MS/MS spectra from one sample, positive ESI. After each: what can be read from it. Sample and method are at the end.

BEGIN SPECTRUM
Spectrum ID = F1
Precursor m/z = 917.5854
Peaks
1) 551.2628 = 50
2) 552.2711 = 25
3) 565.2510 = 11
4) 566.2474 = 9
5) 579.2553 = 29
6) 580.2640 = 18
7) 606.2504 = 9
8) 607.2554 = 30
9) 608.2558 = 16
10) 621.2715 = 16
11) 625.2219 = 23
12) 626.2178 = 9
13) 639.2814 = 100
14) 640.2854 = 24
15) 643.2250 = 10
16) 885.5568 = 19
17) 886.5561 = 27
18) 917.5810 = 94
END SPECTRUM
Main product ions: 639.2814 C36H39N4O7+, 621.2715 C36H37N4O6+, 607.2554 C35H35N4O6+, 606.2504 C37H36NO7+, 552.2711 C30H38N3O7+. Tentative composition C56H77N4O7+. Elutes at 8.7 min.
Structure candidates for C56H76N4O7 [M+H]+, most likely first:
- 0.16 C=Cc1c(C)c2cc3nc(c4c5nc(cc6[nH]c(cc1[nH]2)c(C)c6CC)C(C)=C5C(=O)OC4(OC)C(=O)OC)C(CCC(=O)OCC=C(C)CCCC(C)CCCC(C)CCCC(C)C)C3C
- 0.05 C=Cc1c2[nH]c(c1C)C=C1N=C(C(=C(O)C(=O)OC)C3=NC(=CC4=NC(=C2)C(C)=C4CC)C(C)=C3C(=O)OC)C(CCC(=O)OCC=C(C)CCCC(C)CCCC(C)CCCC(C)C)C1C
- 0.79 none of these

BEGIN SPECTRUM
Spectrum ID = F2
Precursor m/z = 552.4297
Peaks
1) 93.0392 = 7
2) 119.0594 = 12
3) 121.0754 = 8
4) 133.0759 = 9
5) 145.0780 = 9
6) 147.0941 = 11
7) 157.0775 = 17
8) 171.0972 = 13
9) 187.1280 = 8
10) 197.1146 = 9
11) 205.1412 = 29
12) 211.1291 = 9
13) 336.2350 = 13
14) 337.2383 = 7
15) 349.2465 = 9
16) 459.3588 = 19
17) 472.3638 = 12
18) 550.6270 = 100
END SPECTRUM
Low-mass fragments fit 133.0759 C8H9N2+, 121.0754 C7H9N2+. Elutes at 8.3 min.

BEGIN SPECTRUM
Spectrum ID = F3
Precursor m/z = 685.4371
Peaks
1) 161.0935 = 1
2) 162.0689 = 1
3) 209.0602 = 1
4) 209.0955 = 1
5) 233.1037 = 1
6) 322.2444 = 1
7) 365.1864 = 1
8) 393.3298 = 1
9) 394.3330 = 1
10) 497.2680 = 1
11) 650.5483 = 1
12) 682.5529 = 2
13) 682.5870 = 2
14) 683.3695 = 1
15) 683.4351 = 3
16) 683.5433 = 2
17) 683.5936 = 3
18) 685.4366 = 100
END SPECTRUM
Composition C42H63NaO4P+; not identified further. Another ion of the same compound would help confirm this. Elutes at 7.9 min.

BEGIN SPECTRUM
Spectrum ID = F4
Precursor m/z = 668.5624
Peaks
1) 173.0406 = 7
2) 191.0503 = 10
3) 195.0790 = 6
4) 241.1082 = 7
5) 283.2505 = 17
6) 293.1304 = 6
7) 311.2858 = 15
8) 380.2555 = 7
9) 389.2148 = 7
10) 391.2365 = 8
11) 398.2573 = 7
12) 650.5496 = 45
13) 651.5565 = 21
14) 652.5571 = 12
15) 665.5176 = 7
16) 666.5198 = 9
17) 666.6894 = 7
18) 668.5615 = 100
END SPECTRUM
Tentative composition C43H74NO4+. Elutes at 7.9 min.

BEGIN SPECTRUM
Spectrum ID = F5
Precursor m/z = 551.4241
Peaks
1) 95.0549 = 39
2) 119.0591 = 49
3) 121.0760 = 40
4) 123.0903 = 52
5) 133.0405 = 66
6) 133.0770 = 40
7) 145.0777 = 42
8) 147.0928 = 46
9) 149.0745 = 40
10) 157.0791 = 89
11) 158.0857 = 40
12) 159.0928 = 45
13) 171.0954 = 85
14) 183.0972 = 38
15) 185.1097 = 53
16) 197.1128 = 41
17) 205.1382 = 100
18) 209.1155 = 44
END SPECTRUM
Low-mass fragments fit 121.0760 C7H9N2+. Elutes at 7.7 min.

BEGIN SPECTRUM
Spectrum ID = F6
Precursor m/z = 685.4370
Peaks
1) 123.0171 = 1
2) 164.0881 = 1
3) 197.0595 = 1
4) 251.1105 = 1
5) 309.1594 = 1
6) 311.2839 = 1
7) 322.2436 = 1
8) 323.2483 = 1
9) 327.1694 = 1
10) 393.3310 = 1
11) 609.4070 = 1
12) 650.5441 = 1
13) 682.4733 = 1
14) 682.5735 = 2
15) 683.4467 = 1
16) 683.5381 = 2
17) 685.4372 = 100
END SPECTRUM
Composition C42H63NaO4P+; not identified further. Another ion of the same compound would help confirm this. Elutes at 7.9 min.

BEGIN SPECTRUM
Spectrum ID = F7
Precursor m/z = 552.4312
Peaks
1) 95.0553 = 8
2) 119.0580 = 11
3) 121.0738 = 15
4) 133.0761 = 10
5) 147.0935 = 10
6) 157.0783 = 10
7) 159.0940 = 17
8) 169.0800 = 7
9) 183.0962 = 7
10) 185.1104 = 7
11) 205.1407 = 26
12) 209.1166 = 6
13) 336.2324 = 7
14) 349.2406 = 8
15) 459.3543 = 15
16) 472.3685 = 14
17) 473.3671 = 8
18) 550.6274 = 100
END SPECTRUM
Low-mass fragments fit 133.0761 C8H9N2+. Elutes at 8.4 min.

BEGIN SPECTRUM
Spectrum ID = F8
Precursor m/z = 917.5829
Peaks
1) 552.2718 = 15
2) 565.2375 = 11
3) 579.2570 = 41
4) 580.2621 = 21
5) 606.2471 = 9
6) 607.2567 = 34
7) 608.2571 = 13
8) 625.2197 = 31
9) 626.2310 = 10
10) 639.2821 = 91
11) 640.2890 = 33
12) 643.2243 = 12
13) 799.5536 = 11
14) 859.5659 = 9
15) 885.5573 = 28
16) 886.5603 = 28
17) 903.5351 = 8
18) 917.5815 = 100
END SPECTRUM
Fragments: 639.2821 C36H39N4O7+, 552.2718 C30H38N3O7+. Tentative composition C56H77N4O7+. Elutes at 9.0 min.
Structure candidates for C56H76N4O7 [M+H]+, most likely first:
- 0.50 C=Cc1c(C)c2cc3nc(c4c5nc(cc6[nH]c(cc1[nH]2)c(C)c6CC)C(C)=C5C(=O)OC4(OC)C(=O)OC)C(CCC(=O)OCC=C(C)CCCC(C)CCCC(C)CCCC(C)C)C3C
- 0.50 none of these

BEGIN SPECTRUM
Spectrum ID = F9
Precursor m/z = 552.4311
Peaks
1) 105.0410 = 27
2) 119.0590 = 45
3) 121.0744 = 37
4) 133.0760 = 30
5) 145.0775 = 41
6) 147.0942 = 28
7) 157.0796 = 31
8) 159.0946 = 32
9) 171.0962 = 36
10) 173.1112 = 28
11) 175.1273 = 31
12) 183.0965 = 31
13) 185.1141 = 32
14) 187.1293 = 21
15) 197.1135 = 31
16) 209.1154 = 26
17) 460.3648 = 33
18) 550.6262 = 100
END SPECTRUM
Low-mass fragments fit 133.0760 C8H9N2+. Elutes at 7.5 min.

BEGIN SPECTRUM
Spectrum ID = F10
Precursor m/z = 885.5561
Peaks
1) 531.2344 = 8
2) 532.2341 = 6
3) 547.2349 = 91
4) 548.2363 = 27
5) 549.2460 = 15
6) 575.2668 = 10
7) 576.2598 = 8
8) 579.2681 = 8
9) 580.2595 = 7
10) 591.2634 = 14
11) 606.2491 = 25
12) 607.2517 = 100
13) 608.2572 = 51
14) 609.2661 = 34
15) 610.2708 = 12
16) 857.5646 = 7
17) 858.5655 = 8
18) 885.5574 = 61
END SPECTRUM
Likely formula C55H72N4O6 ([M+H]+, ion C55H73N4O6+). Elutes at 9.1 min.

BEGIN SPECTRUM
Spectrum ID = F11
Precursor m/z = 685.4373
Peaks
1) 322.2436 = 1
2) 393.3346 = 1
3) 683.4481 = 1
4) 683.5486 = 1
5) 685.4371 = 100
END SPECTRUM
Composition C42H63NaO4P+; not identified further. Another ion of the same compound would help confirm this. Elutes at 8.0 min.

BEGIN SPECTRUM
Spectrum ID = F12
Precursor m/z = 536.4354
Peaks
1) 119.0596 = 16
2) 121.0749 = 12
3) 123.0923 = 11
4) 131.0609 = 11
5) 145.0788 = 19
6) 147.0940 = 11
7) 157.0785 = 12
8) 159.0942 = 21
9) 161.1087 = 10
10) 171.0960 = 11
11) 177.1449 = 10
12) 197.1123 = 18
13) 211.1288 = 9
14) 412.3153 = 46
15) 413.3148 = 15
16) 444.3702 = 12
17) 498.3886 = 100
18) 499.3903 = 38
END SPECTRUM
Low-mass fragments fit 131.0609 C8H7N2+, 123.0923 C7H11N2+. Elutes at 9.1 min.

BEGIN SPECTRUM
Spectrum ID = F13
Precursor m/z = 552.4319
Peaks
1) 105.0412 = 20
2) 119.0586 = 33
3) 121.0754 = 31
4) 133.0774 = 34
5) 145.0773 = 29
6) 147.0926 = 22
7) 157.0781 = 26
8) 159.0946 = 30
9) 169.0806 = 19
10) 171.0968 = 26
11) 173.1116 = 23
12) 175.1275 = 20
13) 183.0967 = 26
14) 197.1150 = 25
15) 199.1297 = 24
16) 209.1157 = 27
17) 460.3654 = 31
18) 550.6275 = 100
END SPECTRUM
Low-mass fragments fit 121.0754 C7H9N2+. Elutes at 7.5 min.

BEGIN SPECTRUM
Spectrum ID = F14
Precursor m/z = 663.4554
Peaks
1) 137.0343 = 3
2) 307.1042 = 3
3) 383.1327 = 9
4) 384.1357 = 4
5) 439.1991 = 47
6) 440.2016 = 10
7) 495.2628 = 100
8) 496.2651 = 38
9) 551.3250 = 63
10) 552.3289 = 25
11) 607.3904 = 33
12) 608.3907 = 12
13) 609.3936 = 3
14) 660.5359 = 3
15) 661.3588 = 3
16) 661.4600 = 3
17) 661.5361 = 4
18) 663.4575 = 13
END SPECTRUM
Composition C42H64O4P+; not identified further. A better scan would help confirm this. Elutes at 8.1 min.

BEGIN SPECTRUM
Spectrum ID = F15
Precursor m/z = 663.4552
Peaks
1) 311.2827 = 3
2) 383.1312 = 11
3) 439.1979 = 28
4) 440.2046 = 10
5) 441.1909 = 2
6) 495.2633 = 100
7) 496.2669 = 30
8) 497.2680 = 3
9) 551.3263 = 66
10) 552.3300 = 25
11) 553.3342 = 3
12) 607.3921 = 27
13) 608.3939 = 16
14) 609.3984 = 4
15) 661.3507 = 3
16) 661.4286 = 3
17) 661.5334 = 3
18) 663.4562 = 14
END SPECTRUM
Composition C42H64O4P+; not identified further. A better scan would help confirm this. Elutes at 8.0 min.

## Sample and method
Species: Moorena bouillonii
Instrument: impact HD
Extract: dichloromethane-methanol (2:1)
Latitude and longitude as deposited: 13.44 N, 144.64 E
Material: cyanobacterial biomass
Shrimp association: nonshrimp
Setting: Guam
Data set: Moorena bouillonii extracts
Accession: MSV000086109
